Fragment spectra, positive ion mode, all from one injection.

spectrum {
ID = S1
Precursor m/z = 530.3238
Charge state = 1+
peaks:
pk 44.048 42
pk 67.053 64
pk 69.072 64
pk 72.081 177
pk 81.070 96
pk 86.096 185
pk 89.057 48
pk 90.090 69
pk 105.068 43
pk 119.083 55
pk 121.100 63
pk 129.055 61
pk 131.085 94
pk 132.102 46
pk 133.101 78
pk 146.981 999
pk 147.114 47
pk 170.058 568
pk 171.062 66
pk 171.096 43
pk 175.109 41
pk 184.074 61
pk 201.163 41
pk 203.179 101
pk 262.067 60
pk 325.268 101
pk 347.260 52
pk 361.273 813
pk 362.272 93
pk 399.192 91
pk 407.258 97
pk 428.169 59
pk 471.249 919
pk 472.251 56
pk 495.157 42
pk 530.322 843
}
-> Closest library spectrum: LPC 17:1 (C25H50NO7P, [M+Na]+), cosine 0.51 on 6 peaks; too weak to name it. Tentative formulas, best first: C25H50NNaO7P+, score 0.18. Losses from the precursor: C3H9N to 471.249. Small ions: 133.101 C10H13+, 131.085 C10H11+, 86.096 C5H12N+, 81.070 C6H9+, 72.081 C4H10N+.

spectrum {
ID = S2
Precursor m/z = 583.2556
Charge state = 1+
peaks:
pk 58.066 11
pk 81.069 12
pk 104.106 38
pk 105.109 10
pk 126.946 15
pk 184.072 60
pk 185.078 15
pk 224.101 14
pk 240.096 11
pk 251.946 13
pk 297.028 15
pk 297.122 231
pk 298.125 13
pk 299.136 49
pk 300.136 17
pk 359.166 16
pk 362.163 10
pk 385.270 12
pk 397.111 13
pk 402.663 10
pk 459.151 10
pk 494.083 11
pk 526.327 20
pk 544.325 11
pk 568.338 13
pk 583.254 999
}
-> Ion C33H35N4O6+, likely [M+H]+ of C33H34N4O6; structure open. Confidence 0.77.
Possible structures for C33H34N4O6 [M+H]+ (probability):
  14% C=CC1=C(C)C(=O)NC1=Cc1[nH]c(Cc2[nH]c3c(c2CCC(=O)O)C(C)C2=C(C=C)C(=O)NC2=C3)c(CCC(=O)O)c1C
  86% other
Assigned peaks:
  58.066 C3H8N+
  81.069 C6H9+
  104.106 C5H14NO+
  184.072 C7H10N3O3+
  240.096 C10H14N3O4+
  297.122 C17H17N2O3+
  299.136 C14H21NO6+•
  362.163 C25H20N3+
  583.254 C33H35N4O6+ precursor

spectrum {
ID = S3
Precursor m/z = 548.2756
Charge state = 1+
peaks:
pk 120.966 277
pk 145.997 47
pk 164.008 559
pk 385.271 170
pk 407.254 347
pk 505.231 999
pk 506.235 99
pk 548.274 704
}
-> Tentatively the lipid LPE 22:6 (C27H44NO7P, [M+Na]+). Confidence 0.67.
Assigned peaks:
  145.997 C2H6NNaO3P+
  164.008 C2H8NNaO4P+
  407.254 C25H36NaO3+
  505.231 C25H39NaO7P+
  548.274 C27H44NNaO7P+ precursor

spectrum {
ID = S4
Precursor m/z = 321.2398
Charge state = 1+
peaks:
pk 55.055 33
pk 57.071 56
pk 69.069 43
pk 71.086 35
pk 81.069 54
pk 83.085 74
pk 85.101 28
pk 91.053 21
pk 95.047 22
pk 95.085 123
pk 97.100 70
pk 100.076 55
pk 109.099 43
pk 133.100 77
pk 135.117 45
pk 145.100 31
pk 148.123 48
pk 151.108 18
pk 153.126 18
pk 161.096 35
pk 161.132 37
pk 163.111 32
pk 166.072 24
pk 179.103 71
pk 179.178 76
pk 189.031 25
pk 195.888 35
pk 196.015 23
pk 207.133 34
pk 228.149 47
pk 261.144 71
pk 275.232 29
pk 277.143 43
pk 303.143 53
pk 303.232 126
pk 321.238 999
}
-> Ion formula probably C18H34NaO3+. The call may need more than this one scan. Confidence 0.63.
Assigned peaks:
  55.055 C4H7+
  69.069 C5H9+
  71.086 C5H11+
  81.069 C6H9+
  83.085 C6H11+
  85.101 C6H13+
  95.047 C4H8NaO+
  95.085 C7H11+
  97.100 C7H13+
  133.100 C10H13+
  135.117 C10H15+
  151.108 C8H16NaO+
  153.126 C10H17O+
  161.132 C12H17+
  163.111 C11H15O+
  179.103 C9H16NaO2+
  179.178 C13H23+
  321.238 C18H34NaO3+ precursor

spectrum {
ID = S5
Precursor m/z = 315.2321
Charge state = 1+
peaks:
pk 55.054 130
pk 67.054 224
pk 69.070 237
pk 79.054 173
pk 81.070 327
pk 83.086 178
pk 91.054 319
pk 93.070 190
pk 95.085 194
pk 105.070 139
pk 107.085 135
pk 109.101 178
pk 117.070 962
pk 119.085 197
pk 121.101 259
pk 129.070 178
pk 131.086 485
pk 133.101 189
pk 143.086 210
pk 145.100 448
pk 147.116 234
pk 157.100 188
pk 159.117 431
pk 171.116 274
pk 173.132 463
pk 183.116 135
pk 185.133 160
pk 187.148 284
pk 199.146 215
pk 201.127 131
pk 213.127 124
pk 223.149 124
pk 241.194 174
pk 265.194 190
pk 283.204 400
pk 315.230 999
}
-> Tentatively the lipid FA 20:5;O methyl ester (C21H32O3, [M+H-H2O]+). Confidence 0.83.
Assigned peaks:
  55.054 C4H7+
  67.054 C5H7+
  69.070 C5H9+
  79.054 C6H7+
  81.070 C6H9+
  83.086 C6H11+
  91.054 C7H7+
  93.070 C7H9+
  95.085 C7H11+
  105.070 C8H9+
  107.085 C8H11+
  109.101 C8H13+
  117.070 C9H9+
  119.085 C9H11+
  121.101 C9H13+
  129.070 C10H9+
  131.086 C10H11+
  133.101 C10H13+
  143.086 C11H11+
  145.100 C11H13+
  147.116 C11H15+
  157.100 C12H13+
  159.117 C12H15+
  171.116 C13H15+
  173.132 C13H17+
  183.116 C14H15+
  187.148 C14H19+
  201.127 C14H17O+
  213.127 C15H17O+
  241.194 C18H25+
  265.194 C20H25+
  283.204 C20H27O+
  315.230 C21H31O2+ precursor

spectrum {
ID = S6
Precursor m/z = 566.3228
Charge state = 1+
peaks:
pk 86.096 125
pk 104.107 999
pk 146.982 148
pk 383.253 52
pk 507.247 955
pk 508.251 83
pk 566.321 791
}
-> Likely the lipid LPC 20:4 (C28H50NO7P, [M+Na]+). Confidence 0.89.
Assigned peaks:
  86.096 C5H12N+
  104.107 C5H14NO+
  146.982 C2H5NaO4P+
  507.247 C25H41NaO7P+
  566.321 C28H50NNaO7P+ precursor

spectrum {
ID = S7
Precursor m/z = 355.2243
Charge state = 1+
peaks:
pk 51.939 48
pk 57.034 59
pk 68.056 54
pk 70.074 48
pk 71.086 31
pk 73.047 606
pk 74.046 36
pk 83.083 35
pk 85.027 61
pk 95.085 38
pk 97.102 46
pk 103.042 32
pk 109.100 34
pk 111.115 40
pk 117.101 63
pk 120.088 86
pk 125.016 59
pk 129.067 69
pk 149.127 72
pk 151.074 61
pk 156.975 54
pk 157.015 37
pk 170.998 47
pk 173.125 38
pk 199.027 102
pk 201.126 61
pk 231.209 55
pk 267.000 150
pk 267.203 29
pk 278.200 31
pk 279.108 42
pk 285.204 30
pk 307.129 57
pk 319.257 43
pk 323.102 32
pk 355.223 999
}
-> Small ions: 109.100 C8H13+, 95.085 C7H11+, 71.086 C5H11+, 57.034 C3H5O+.

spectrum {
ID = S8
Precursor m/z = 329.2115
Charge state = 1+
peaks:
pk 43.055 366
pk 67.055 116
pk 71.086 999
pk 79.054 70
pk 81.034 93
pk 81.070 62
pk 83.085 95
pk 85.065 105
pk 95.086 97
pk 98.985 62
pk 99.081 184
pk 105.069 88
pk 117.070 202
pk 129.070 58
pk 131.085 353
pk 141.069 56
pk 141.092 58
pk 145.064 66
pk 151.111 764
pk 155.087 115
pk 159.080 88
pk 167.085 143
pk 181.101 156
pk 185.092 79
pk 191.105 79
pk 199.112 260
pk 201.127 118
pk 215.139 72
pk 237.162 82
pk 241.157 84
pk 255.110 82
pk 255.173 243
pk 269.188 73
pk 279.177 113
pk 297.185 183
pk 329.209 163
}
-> Ion formula probably C21H29O3+. Confidence 0.78.
Assigned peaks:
  43.055 C3H7+
  67.055 C5H7+
  71.086 C5H11+
  79.054 C6H7+
  81.034 C5H5O+
  81.070 C6H9+
  83.085 C6H11+
  85.065 C5H9O+
  95.086 C7H11+
  99.081 C6H11O+
  105.069 C8H9+
  117.070 C9H9+
  129.070 C10H9+
  131.085 C10H11+
  141.069 C11H9+
  145.064 C10H9O+
  151.111 C10H15O+
  159.080 C11H11O+
  167.085 C13H11+
  181.101 C14H13+
  199.112 C14H15O+
  201.127 C14H17O+
  255.173 C18H23O+
  269.188 C19H25O+
  297.185 C20H25O2+
  329.209 C21H29O3+ precursor

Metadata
Organism: Homo sapiens
Instrument: 6545 Q-TOF LC/MS
Study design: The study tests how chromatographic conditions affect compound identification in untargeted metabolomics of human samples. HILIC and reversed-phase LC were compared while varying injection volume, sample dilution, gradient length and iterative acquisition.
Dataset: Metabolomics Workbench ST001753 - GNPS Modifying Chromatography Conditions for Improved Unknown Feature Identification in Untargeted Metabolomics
Keywords: GNPS
